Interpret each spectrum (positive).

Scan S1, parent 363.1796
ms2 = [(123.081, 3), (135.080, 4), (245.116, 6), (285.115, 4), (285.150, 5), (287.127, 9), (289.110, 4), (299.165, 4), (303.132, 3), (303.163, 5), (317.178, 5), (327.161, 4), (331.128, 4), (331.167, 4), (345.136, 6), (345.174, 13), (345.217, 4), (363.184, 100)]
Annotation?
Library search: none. No confident formula. RT = 5.8 min

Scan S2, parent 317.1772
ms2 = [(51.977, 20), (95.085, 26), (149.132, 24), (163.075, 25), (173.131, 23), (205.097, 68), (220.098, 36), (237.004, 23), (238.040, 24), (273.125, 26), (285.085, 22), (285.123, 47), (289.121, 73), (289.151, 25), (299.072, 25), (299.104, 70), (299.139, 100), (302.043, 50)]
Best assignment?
Tentative composition C16H29O4S+. Another ion of the same compound would help confirm this. RT = 4.1 min

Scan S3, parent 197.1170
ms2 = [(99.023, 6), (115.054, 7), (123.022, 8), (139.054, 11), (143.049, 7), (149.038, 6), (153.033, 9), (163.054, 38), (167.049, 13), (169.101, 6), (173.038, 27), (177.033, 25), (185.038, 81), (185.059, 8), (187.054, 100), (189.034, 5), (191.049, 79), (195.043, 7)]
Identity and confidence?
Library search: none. No confident formula. RT = 4.5 min

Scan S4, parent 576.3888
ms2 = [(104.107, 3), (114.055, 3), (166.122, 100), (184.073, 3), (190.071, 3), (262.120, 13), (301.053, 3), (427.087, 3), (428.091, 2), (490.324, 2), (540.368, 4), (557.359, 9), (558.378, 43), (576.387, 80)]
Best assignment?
Tentative composition C33H54NO7+. RT = 6.2 min.
Annotated peaks: 166.122 C10H16NO+; 558.378 C33H52NO6+ (H2O lost); 576.387 precursor

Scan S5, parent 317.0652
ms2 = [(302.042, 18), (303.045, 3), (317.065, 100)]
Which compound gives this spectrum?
The ion is C16H13O7+. RT = 5.7 min

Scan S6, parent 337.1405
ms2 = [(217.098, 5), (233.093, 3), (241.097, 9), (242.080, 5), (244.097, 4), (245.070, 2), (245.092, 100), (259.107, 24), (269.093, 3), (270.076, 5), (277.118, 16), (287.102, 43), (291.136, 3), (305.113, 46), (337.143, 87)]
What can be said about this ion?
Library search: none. No confident formula. Neutral losses: CH4O to 305.113, C2H4O2 to 277.118. RT = 4.4 min

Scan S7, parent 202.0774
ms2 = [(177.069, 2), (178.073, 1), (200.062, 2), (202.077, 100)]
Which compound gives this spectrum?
Probably not a sample metabolite as such: calcium adduct ion, CaC10H14N2+. RT = 6.5 min

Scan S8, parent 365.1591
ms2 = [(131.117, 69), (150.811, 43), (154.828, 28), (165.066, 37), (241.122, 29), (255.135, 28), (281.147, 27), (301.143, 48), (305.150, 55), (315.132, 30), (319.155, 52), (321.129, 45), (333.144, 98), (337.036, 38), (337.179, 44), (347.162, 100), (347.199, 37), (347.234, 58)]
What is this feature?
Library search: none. No confident formula. Neutral losses: CH2O2 + H2O to 301.143. By mass alone: 131.117 C6H15N2O+. RT = 5.0 min

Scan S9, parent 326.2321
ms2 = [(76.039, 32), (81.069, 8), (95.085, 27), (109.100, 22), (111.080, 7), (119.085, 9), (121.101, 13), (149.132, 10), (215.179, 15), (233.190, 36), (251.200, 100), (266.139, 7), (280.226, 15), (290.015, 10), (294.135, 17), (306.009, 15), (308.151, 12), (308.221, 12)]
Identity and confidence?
A weak lead: FA 16:2;O amide of glycine, C18H31NO4, [M+H]+. RT = 4.9 min.
Annotated peaks: 76.039 C2H6NO2+; 81.069 C6H9+; 95.085 C7H11+; 109.100 C8H13+; 111.080 C7H11O+; 119.085 C9H11+; 121.101 C9H13+; 149.132 C11H17+; 215.179 C16H23+; 233.190 C16H25O+ (C2H7NO3 lost); 251.200 C16H27O2+ (C2H5NO2 lost); 280.226 C17H30NO2+ (CH2O2 lost); 308.221 C18H30NO3+ (H2O lost)

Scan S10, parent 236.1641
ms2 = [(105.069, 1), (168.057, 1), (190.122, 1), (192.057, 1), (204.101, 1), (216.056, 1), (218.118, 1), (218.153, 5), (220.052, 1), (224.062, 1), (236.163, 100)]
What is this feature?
The ion is C14H22NO2+. This scan alone may not settle the call. RT = 3.5 min

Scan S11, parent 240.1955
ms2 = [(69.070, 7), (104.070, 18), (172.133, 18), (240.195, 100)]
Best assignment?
Ion C14H26NO2+, likely [M+H]+ of C14H25NO2; structure open. RT = 4.4 min.
Annotated peaks: 69.070 C5H9+; 104.070 C4H10NO2+; 172.133 C9H18NO2+ (C5H8 lost); 240.195 precursor
Structure candidates for C14H25NO2 [M+H]+, most likely first: CC(C)=CCN(CC=C(C)C)CCCC(=O)O (in silico) 0.11; none of these 0.89

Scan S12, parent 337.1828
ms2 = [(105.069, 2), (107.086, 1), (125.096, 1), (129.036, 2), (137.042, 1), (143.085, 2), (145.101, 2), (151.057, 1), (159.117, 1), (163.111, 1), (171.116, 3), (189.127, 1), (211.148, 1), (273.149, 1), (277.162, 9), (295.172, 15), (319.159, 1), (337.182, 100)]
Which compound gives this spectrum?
Tentative composition C19H29O3S+. RT = 5.2 min.
Annotated peaks: 105.069 C8H9+; 107.086 C8H11+; 125.096 C8H13O+; 129.036 C6H9OS+; 137.042 C8H9S+; 143.085 C11H11+; 145.101 C11H13+; 151.057 C9H11S+; 163.111 C11H15O+; 171.116 C13H15+; 189.127 C13H17O+; 211.148 C16H19+; 277.162 C17H25OS+ (C2H4O2 lost); 295.172 C17H27O2S+ (C2H2O lost); 337.182 precursor

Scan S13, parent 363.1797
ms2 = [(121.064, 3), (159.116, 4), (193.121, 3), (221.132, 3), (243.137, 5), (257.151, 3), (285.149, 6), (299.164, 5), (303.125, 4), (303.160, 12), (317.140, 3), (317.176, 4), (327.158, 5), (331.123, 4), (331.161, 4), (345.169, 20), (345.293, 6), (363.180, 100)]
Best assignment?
Ion C20H27O6+, likely [M+H]+ of C20H26O6; structure open. RT = 6.4 min.
Annotated peaks: 121.064 C8H9O+; 159.116 C12H15+; 193.121 C12H17O2+; 221.132 C17H17+; 243.137 C16H19O2+; 327.158 C20H23O4+ (2 H2O lost); 345.169 C20H25O5+ (H2O lost); 363.180 precursor

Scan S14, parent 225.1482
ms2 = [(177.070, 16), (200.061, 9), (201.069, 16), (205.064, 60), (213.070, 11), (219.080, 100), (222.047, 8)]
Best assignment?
Tentative composition C13H21O3+. The call may need more than this one scan. RT = 4.8 min

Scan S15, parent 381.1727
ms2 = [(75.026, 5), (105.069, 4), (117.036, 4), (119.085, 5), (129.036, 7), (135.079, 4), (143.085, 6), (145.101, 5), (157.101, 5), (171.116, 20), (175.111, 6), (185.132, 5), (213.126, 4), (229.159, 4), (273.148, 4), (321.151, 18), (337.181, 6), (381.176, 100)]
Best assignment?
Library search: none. Candidate ion formulas, none certain: C20H29O5S+ (score 0.51, explains 87%). Under C20H29O5S+: fragments: 337.181 C19H29O3S+, 321.151 C18H25O3S+, 213.126 C15H17O+, 185.132 C14H17+, 175.111 C12H15O+, 171.116 C13H15+, 157.101 C12H13+, 145.101 C11H13+, 143.085 C11H11+, 135.079 C9H11O+, 129.036 C6H9OS+, 119.085 C9H11+, 117.036 C5H9OS+, 105.069 C8H9+, 75.026 C3H7S+. Neutral losses: CO2 to 337.181, C2H4O2 to 321.151. RT = 5.0 min

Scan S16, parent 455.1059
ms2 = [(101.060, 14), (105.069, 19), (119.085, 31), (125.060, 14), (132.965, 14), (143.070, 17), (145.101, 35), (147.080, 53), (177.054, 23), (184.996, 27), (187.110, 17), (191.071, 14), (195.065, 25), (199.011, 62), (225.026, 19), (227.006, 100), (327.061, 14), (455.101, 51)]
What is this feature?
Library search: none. No confident formula. By mass alone: 145.101 C11H13+, 119.085 C9H11+, 105.069 C8H9+, 101.060 C5H9O2+. RT = 6.4 min

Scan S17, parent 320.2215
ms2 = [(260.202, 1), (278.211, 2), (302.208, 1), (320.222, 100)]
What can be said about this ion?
The ion is C19H30NO3+. This scan alone may not settle the call. RT = 4.0 min

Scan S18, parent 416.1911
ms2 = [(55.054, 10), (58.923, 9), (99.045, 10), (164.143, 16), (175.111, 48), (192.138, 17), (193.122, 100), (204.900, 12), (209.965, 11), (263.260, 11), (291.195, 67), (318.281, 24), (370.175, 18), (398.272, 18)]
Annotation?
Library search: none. Candidate ion formulas, none certain: C19H30NO9+ (score 0.57, explains 49%). The first would be C19H26O9 as [M+NH4]+. Under C19H30NO9+: fragment formulas: 291.195 C18H27O3+, 193.122 C12H17O2+, 175.111 C12H15O+, 164.143 C11H18N+, 99.045 C5H7O2+, 55.054 C4H7+. RT = 5.0 min

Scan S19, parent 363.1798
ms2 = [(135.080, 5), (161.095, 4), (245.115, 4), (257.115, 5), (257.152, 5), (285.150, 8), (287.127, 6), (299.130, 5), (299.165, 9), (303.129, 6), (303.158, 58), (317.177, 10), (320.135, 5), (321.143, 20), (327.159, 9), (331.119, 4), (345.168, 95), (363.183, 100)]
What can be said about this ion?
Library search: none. Candidate ion formulas, none certain: C20H27O6+ (score 0.94, explains 49%). The first would be C20H26O6 as [M+H]+. Under C20H27O6+: main product ions: 345.168 C20H25O5+, 303.158 C18H23O4+, 287.127 C17H19O4+, 257.152 C17H21O2+, 257.115 C16H17O3+, 245.115 C15H17O3+, 161.095 C11H13O+, 135.080 C9H11O+. Neutral losses: H2O to 345.168, C2H4O2 to 303.158. RT = 6.0 min

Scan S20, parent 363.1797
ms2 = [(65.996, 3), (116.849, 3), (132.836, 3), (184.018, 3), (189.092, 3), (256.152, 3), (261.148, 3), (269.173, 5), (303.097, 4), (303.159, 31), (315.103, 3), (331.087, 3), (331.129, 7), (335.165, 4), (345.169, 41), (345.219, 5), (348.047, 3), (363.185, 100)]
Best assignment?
Ion C20H27O6+, likely [M+H]+ of C20H26O6; structure open. RT = 5.3 min.
Annotated peaks: 261.148 C16H21O3+; 303.159 C18H23O4+ (C2H4O2 lost); 345.169 C20H25O5+ (H2O lost)

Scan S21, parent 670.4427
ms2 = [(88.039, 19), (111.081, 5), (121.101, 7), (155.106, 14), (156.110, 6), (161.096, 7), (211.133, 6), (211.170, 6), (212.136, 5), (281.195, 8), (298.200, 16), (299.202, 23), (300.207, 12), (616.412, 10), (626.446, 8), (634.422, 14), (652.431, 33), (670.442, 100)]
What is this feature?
Tentative composition C36H62NO10+. The selected precursor is its M+2 isotope peak. RT = 6.7 min

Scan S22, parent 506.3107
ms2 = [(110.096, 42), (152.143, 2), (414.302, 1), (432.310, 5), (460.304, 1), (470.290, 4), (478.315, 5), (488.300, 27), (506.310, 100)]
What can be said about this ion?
Tentative composition C28H44NO7+. RT = 5.4 min.
Annotated peaks: 110.096 C7H12N+; 152.143 C10H18N+; 478.315 C27H44NO6+ (CO lost); 488.300 C28H42NO6+ (H2O lost); 506.310 precursor

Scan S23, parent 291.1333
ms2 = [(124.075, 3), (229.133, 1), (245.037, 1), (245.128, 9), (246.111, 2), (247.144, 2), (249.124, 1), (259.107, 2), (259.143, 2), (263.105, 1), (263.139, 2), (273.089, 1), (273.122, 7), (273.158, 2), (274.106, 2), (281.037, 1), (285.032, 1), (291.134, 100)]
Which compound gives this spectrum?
The ion is C15H19N2O4+. RT = 3.6 min

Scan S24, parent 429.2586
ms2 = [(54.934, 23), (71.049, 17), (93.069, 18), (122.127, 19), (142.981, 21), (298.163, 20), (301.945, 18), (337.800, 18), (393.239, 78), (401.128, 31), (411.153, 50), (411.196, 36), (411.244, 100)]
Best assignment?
The ion is C21H37N2O7+. This scan alone may not settle the call. RT = 3.8 min

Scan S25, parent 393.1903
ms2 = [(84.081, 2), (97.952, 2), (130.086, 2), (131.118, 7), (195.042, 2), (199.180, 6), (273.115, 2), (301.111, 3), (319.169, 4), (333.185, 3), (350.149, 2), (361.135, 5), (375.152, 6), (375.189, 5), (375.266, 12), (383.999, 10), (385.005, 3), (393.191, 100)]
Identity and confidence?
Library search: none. No confident formula. By mass alone: 131.118 C6H15N2O+, 84.081 C5H10N+. RT = 5.6 min

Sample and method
Source given for the study: environmental samples
Instrument: LTQ Orbitrap Elite
Preparation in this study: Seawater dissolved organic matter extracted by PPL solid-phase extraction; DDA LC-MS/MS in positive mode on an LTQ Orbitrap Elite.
Sample metadata: setting: coastal pier, diel sampling; method: positive mode DDA LC-MS/MS, LTQ Orbitrap Elite; extract: PPL solid-phase extraction; material: seawater dissolved organic matter
Data set: Scripps Diel Pier Study 2022 DOM Positive Mode
MassIVE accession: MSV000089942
